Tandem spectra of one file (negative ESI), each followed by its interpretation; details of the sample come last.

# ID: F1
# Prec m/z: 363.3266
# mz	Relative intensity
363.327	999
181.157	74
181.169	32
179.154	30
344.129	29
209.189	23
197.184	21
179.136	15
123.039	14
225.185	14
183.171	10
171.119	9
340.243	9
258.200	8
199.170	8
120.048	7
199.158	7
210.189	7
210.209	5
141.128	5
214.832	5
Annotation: Best ion formula, uncertain: C24H43O2-. This scan alone may not settle the call. It comes off at 6.3 min. Energy setting: 20.

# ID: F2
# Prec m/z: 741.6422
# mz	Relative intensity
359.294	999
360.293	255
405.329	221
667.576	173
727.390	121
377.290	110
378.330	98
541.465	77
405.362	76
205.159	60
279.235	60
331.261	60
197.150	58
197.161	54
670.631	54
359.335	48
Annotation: Best ion formula, uncertain: C48H85O5-. This scan alone may not settle the call. It comes off at 6.3 min. Energy setting: 20.
Peak assignments: m/z 541.465 C36H61O3-; m/z 359.294 C24H39O2-; m/z 205.159 C14H21O-

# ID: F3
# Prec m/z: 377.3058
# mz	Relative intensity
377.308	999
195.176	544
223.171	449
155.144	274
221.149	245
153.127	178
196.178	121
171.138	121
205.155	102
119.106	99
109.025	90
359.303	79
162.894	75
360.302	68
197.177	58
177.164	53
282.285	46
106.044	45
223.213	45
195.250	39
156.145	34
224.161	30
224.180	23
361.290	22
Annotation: Best ion formula, uncertain: C24H41O3-. This scan alone may not settle the call. It comes off at 6.3 min. Energy setting: 20.
Peak assignments: m/z 377.308 precursor; m/z 360.302 C24H40O2-•; m/z 223.171 C14H23O2-; m/z 195.176 C13H23O-; m/z 177.164 C13H21-; m/z 171.138 C10H19O2-; m/z 155.144 C10H19O-; m/z 153.127 C10H17O-

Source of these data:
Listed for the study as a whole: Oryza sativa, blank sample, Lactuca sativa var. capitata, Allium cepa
Mass spectrometer: Waters Xevo G2 Q-Tof
Run details: organism: Houttuynia cordata; tissue: shoot system
Project: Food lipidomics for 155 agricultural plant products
